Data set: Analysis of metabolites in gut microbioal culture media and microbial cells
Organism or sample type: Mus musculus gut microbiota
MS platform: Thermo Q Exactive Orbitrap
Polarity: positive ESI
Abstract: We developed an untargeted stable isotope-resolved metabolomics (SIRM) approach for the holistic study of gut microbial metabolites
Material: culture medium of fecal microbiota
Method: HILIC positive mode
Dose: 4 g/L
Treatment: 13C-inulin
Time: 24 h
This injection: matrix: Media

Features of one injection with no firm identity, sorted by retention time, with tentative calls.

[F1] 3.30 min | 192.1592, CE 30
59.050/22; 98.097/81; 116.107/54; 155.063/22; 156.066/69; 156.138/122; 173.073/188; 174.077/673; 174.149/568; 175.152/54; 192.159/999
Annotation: Likely formula C9H21NO3 ([M+H]+, ion C9H22NO3+).

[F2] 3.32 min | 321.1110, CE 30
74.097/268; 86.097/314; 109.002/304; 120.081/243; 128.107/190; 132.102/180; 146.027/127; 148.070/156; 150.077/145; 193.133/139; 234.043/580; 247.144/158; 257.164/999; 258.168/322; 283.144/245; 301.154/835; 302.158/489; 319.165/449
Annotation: By mass alone: 132.102 C6H14NO2+, 128.107 C7H14NO+, 120.081 C8H10N+, 86.097 C5H12N+, 74.097 C4H12N+. Possible markers: 120.081 (phenylalanine immonium), 86.097 (leucine or isoleucine immonium).

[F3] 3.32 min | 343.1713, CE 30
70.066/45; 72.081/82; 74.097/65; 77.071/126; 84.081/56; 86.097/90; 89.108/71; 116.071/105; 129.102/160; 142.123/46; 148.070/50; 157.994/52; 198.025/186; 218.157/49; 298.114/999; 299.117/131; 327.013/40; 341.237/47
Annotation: Losses from the precursor: C2H7N to 298.114. By mass alone: 129.102 C6H13N2O+, 116.071 C5H10NO2+, 89.108 C4H13N2+, 86.097 C5H12N+, 84.081 C5H10N+, 77.071 C2H9N2O+, 74.097 C4H12N+, 72.081 C4H10N+. Ranked ion formulas (unconfirmed): C13H31N2O4S2+ (score 0.16, explains 84%).
